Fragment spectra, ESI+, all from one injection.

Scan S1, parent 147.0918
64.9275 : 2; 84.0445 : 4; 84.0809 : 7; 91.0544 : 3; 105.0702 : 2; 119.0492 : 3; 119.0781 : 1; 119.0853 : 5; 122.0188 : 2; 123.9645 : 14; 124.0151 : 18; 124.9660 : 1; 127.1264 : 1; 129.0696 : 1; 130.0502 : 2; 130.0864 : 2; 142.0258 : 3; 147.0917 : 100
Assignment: The ion is C9H11N2+. Another ion of the same compound would help confirm this. Retention time: 0.6 min.

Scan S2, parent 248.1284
84.0809 : 100 "C5H10N+"; 230.1173 : 3; 230.1542 : 4; 248.1277 : 29 "C14H18NO3+ precursor"
Assignment: C14H18NO3+; most likely C14H17NO3 as [M+H]+. No structure assigned. Retention time: 2.2 min.

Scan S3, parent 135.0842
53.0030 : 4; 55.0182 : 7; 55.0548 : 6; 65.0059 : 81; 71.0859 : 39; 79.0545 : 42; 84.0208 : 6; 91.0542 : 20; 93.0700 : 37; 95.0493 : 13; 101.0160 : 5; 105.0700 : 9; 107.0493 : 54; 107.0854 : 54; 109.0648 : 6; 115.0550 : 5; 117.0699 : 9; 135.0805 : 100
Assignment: By mass alone: 71.0859 C5H11+. Retention time: 2.6 min.

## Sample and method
Source given for the study: environmental samples
Instrument: Q Exactive
Sample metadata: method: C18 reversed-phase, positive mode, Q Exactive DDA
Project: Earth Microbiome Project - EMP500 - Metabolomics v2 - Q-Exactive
